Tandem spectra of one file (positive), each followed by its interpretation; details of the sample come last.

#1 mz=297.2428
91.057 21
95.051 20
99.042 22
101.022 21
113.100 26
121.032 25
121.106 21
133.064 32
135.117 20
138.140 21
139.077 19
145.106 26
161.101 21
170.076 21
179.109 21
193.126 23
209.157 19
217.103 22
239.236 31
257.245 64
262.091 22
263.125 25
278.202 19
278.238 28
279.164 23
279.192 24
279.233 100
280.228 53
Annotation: Ion formula C18H33O3+; adduct and structure open. Some main peaks are unassigned, so the spectrum may be mixed. RT 309 s.

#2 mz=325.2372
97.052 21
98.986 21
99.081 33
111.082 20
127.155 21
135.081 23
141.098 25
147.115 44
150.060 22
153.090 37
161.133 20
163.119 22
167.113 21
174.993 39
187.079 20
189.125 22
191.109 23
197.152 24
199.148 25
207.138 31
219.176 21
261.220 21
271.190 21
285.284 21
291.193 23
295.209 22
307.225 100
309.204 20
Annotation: Ion formula probably C19H33O4+. Some main peaks are unassigned, so the spectrum may be mixed. RT 312 s.

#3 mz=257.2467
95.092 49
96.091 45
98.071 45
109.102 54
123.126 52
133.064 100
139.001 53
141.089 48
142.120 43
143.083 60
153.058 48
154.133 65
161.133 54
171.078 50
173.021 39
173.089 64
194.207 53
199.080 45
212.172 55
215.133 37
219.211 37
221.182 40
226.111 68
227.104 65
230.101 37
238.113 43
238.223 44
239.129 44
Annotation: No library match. No formula scored well. RT 312 s.

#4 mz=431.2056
95.055 7
129.053 13
132.059 8
133.066 100 C9H9O+
134.072 12 C9H10O+•
143.105 13
151.073 10
163.080 8
201.167 7
239.126 7 C13H19O4+
241.147 12
250.158 7
266.078 7
269.154 7 C18H21O2+
279.119 9
295.127 7
297.133 70 C15H21O6+
298.141 9
303.117 7
315.149 7
320.659 8
330.676 7
377.161 9 C20H25O7+ loss of C4H6
383.219 9
395.281 9
396.712 7
415.242 7
429.281 15
Annotation: Ion formula probably C24H31O7+. A better scan would help confirm this. RT 313 s.

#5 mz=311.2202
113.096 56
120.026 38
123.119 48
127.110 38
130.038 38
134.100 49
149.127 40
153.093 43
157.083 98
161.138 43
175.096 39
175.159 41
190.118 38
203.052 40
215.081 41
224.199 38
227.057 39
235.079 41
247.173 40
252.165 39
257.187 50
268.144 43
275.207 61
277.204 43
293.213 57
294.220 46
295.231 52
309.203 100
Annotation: Ion formula C18H31O4+; adduct and structure open. A better scan would help confirm this. Some main peaks are unassigned, so the spectrum may be mixed. RT 313 s.

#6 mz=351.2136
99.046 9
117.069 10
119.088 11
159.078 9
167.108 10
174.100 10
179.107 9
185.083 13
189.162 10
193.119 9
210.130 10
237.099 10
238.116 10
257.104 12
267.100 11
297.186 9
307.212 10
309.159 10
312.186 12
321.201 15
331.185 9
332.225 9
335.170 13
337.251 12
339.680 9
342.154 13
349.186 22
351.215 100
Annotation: Ion formula probably C18H32NaO5+. Another ion of the same compound would help confirm this. RT 315 s.

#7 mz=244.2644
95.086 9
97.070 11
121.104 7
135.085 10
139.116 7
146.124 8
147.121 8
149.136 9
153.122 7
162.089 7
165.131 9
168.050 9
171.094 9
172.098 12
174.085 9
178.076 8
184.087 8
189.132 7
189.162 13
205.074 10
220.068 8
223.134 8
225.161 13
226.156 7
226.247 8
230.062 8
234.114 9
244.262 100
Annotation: Ion formula probably C15H34NO+. RT 316 s.

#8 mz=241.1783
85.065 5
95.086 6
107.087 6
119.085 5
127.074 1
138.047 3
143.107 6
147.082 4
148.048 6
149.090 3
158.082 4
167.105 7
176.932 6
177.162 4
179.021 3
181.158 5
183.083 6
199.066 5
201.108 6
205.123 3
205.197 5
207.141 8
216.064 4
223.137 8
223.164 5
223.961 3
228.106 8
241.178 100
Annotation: Ion formula probably C12H26NaO3+. A better scan would help confirm this. RT 319 s.

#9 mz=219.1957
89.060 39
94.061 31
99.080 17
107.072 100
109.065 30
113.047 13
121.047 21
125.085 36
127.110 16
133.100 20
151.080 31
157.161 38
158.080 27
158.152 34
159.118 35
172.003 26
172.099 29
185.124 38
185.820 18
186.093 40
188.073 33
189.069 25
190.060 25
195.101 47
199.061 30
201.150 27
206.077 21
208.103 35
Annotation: Ion formula probably C12H27O3+. Some main peaks are unassigned, so the spectrum may be mixed. RT 319 s.

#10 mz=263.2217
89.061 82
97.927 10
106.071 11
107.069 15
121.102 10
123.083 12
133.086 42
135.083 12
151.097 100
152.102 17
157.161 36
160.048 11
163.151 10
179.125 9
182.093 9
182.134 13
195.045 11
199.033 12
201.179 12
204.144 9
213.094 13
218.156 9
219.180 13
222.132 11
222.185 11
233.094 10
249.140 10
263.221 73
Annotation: Likely formula C14H30O4 ([M+H]+, ion C14H31O4+). RT 320 s.

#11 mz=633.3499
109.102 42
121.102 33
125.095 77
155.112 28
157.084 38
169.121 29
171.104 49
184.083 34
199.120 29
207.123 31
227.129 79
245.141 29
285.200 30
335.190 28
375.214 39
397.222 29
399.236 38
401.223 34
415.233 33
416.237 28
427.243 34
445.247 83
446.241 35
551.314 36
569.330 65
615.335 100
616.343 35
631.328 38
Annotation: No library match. Ranked ion formulas (unconfirmed): C32H49N4O9+, score 0.12. Mass differences fit CH2O2 + H2O to 569.330. Low-mass fragments fit 121.102 C9H13+. RT 321 s.

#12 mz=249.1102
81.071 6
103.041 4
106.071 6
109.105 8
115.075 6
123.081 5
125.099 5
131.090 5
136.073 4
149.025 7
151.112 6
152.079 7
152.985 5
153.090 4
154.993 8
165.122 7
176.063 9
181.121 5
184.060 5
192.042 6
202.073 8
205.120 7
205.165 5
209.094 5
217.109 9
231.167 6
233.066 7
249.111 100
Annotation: Ion formula probably C12H18NaO4+. A better scan would help confirm this. RT 321 s.

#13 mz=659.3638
141.088 36
171.099 51
171.125 31
172.102 39
189.118 38
191.106 43 C12H15O2+
192.112 32
209.118 69 C12H17O3+
227.127 100 C12H19O4+
228.135 45
245.139 62 C12H21O5+
261.188 38
265.144 52 C15H21O4+
316.289 38
330.294 37
397.221 70 C21H33O7+
415.232 48 C21H35O8+
421.261 39 C24H37O6+
453.248 89 C24H37O8+
465.263 31
471.262 72 C24H39O9+
605.324 39
606.336 36
623.344 98 C33H51O11+ loss of 2 H2O
639.336 33
641.356 60 C33H53O12+ loss of H2O
657.355 46
657.434 32
Annotation: Ion formula probably C33H55O13+. A better scan would help confirm this. RT 322 s.

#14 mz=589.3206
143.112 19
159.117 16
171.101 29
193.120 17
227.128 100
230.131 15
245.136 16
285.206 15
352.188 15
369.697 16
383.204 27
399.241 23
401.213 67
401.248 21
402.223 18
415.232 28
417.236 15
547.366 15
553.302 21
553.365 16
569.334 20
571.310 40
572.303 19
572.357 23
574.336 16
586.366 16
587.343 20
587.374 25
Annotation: Ion formula C29H49O12+; adduct and structure open. A better scan would help confirm this. RT 322 s.

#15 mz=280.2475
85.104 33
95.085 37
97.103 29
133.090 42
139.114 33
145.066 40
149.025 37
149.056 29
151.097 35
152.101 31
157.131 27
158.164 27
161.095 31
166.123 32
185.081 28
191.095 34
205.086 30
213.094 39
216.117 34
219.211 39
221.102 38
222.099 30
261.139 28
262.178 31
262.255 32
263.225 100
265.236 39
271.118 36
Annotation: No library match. No formula scored well. Low-mass fragments fit 158.164 C8H20N3+. RT 323 s.

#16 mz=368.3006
89.061 10
133.085 8 C6H13O3+
177.111 4 C8H17O4+
201.183 8
239.151 8
245.210 4
307.246 4 C16H35O5+ loss of C2H7NO
351.275 100 C18H39O6+ loss of NH3
352.277 16
368.300 10 C18H42NO6+ (precursor)
Annotation: Ion formula probably C18H42NO6+. Another ion of the same compound would help confirm this. RT 325 s.

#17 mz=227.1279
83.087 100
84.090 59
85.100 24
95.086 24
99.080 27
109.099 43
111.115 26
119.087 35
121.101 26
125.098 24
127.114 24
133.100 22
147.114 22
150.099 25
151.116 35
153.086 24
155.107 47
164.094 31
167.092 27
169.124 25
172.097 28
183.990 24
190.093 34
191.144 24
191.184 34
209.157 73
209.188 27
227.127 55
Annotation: Ion formula probably C12H19O4+. Some main peaks are unassigned, so the spectrum may be mixed. RT 325 s.

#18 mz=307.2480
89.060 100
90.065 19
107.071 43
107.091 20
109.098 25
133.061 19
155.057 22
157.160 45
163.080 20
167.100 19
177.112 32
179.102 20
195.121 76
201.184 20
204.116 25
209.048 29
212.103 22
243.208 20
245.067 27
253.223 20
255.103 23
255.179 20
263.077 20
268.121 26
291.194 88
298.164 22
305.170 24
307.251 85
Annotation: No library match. No formula scored well. Low-mass fragments fit 107.071 C4H11O3+, 89.060 C4H9O2+. RT 326 s.

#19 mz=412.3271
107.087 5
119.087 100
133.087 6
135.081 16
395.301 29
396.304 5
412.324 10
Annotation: Likely formula C20H42O7 ([M+NH4]+, ion C20H46NO7+). RT 327 s.

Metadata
Sample origin: Homo sapiens
Instrument: maXis
Preparation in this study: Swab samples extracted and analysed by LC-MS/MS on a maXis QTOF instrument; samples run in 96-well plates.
Run details: material: skin of right hand
Title: Amazon skin and environmental samples
Tags: Amazon, skin, environment
